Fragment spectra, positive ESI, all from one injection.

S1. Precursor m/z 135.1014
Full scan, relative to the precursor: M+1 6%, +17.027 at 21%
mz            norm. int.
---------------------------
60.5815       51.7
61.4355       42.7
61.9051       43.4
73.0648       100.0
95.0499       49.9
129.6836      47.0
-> Likely formula C6H14O3 ([M+H]+, ion C6H15O3+). Some main peaks are unassigned, so the spectrum may be mixed. RT = 559 s CE 57.

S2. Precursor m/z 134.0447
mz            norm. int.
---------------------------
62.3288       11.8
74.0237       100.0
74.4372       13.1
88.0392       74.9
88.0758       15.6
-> Precursor loses CH2O2 to 88.0392, C2H4O2 to 74.0237. Ion formula C4H8NO4+; adduct and structure open. May be an in-source fragment. RT = 561 s CE 57.

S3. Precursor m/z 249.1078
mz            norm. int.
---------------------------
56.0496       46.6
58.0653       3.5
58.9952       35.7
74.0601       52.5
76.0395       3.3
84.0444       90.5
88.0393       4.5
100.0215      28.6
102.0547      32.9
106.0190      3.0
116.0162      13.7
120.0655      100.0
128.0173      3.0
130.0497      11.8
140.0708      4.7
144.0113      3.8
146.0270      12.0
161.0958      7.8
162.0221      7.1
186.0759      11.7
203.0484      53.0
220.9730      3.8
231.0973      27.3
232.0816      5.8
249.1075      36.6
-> Precursor loses C5H7NO3 to 120.0655. [M+H]+ of C9H16N2O6, probably gamma-glutamylthreonine, CC(O)C(NC(=O)CCC(N)C(=O)O)C(=O)O. Class: Carboxylic acids and derivatives. The spectrum may be mixed. RT = 561 s CE 57.
Chance of each structure for C9H16N2O6 [M+H]+: gamma-glutamylthreonine, CC(O)C(NC(=O)CCC(N)C(=O)O)C(=O)O (74%); something else (26%)

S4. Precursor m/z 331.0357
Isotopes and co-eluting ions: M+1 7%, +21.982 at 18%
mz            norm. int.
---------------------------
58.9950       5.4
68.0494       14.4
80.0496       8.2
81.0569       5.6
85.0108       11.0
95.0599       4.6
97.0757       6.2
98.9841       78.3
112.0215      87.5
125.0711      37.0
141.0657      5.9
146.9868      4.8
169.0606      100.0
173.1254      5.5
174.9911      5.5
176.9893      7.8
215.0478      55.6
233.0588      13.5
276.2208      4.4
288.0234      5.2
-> Precursor loses H3PO4 to 233.0588. Low-mass fragments fit 169.0606 C7H9N2O3+, 141.0657 C6H9N2O2+, 125.0711 C6H9N2O+, 97.0757 C5H9N2+, 80.0496 C5H6N+, 68.0494 C4H6N+. No confident formula. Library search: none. RT = 562 s CE 57.

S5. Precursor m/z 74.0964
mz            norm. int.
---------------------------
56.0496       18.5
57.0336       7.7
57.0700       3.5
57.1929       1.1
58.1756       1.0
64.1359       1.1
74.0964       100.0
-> Precursor loses NH3 to 57.0700. Best ion formula, uncertain: C4H12N+. RT = 563 s CE 57.

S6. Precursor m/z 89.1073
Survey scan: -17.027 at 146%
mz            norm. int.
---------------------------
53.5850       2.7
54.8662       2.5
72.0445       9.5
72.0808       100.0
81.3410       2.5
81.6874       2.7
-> Precursor loses NH3 to 72.0808. [M+H]+ of C4H12N2: Putrescine, NCCCCN. RT = 563 s CE 57.
Chance of each structure for C4H12N2 [M+H]+: Putrescine, NCCCCN (91%); something else (9%)

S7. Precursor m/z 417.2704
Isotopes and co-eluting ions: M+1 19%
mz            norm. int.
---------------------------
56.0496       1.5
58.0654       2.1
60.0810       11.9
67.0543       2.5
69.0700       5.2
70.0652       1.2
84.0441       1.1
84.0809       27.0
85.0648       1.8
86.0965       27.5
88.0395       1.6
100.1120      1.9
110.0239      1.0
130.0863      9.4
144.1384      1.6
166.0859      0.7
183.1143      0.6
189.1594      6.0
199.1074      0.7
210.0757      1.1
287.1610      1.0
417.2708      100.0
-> Low-mass fragments fit 130.0863 C6H12NO2+, 100.1120 C6H14N+, 86.0965 C5H12N+, 84.0809 C5H10N+, 69.0700 C5H9+, 67.0543 C5H7+, 60.0810 C3H10N+, 58.0654 C3H8N+. Often a marker: 86.0965 (leucine or isoleucine immonium), 84.0809 (lysine or pipecolate immonium); isomers are possible. Tentative formulas, best first: C19H37N4O6+ (score 0.81, explains 97%). The first would be C19H36N4O6 as [M+H]+. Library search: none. RT = 564 s CE 57.

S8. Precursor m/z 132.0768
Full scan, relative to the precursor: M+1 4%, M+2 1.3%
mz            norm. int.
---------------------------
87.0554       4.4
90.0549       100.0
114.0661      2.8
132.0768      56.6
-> [M+H]+ of C4H9N3O2, probably Creatine, CN(CC(=O)O)C(=N)N. Class: Carboxylic acids and derivatives. RT = 564 s CE 57.
Chance of each structure for C4H9N3O2 [M+H]+: Creatine, CN(CC(=O)O)C(=N)N (85%); something else (15%)

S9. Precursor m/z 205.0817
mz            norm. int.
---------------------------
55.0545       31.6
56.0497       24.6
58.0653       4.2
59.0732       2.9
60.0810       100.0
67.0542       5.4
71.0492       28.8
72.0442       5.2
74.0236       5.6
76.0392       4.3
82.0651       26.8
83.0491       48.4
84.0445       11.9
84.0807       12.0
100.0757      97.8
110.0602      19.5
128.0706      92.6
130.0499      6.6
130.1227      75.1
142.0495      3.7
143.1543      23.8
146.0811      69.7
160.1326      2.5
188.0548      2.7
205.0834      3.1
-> Likely formula C7H12N2O5 ([M+H]+, ion C7H13N2O5+). Class: Carboxylic acids and derivatives. The spectrum may be mixed. RT = 564 s CE 57.
Chance of each structure for C7H12N2O5 [M+H]+: Glutamylglycine, NC(CCC(=O)NCC(=O)O)C(=O)O (11%); something else (89%)

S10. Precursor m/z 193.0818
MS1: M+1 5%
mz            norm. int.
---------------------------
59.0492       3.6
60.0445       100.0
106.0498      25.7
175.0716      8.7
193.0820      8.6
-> Assigned ions: 175.0716 C6H11N2O4+, 106.0498 C3H8NO3+, 60.0445 C2H6NO+. Tentatively H-ser-ser-oh, NC(CO)C(=O)NC(CO)C(=O)O or a related isomer (C6H12N2O5, [M+H]+). Class: Carboxylic acids and derivatives. RT = 565 s CE 57.
Chance of each structure for C6H12N2O5 [M+H]+: H-ser-ser-oh, NC(CO)C(=O)NC(CO)C(=O)O (66%); something else (34%)

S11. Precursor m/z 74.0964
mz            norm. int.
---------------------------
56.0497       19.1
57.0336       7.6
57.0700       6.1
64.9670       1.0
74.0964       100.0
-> Precursor loses NH3 to 57.0700. Best ion formula, uncertain: C4H12N+. RT = 567 s CE 57.

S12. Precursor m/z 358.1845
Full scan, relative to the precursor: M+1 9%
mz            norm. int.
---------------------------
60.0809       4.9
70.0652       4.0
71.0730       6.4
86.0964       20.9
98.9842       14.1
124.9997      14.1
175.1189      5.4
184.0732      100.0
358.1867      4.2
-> Low-mass fragments fit 86.0964 C5H12N+. No confident formula. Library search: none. RT = 569 s CE 57.

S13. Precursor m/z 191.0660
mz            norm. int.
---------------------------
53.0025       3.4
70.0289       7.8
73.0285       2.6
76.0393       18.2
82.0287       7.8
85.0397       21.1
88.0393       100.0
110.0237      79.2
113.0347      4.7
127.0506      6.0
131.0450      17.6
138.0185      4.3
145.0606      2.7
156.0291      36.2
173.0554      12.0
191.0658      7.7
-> Precursor loses H2O to 173.0554, H2O + NH3 to 156.0291, C2H4O2 to 131.0450. Fragment formulas: 156.0291 C6H6NO4+, 110.0237 C5H4NO2+, 88.0393 C3H6NO2+, 85.0397 C3H5N2O+. [M+H]+ of C6H10N2O5; probably NC(CC(=O)O)C(=O)NCC(=O)O or a near isomer. Class: Carboxylic acids and derivatives. RT = 569 s CE 57.
Chance of each structure for C6H10N2O5 [M+H]+: NC(CC(=O)O)C(=O)NCC(=O)O (77%); something else (23%)

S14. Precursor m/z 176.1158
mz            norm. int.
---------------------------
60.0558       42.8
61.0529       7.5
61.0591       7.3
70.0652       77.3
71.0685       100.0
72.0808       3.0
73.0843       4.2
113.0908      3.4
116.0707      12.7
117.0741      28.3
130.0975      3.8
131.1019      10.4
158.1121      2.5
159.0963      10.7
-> Low-mass fragments fit 116.0707 C5H10NO2+, 70.0652 C4H8N+. Often a marker: 70.0652 (proline immonium); isomers are possible. No confident formula. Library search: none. The spectrum may be mixed. RT = 569 s CE 57.

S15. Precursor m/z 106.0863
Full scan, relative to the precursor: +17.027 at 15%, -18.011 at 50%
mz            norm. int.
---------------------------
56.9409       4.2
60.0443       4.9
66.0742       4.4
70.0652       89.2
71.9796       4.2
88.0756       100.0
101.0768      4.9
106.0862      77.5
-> Precursor loses H2O to 88.0756, 2 H2O to 70.0652. [M+H]+ of C4H11NO2; best candidate, uncertain: Diethanolamine, OCCNCCO. RT = 570 s CE 57.
Chance of each structure for C4H11NO2 [M+H]+: Diethanolamine, OCCNCCO (60%); something else (40%)

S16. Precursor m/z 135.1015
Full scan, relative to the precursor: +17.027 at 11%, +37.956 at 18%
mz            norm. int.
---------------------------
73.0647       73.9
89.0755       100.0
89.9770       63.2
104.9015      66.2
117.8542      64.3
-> Likely formula C6H14O3 ([M+H]+, ion C6H15O3+). Some main peaks are unassigned, so the spectrum may be mixed. RT = 570 s CE 57.

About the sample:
Organism: Homo sapiens
Acquired on: Thermo Q Exactive HF hybrid Orbitrap
Study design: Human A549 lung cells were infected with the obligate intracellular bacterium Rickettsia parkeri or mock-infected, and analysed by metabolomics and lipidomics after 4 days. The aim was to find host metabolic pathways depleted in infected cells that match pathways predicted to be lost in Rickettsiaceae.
Material: A549 cells
Strain: A549
Time: 4 days
Treatment: mock infection (DMEM only)
Sample: genotype: Human
Study: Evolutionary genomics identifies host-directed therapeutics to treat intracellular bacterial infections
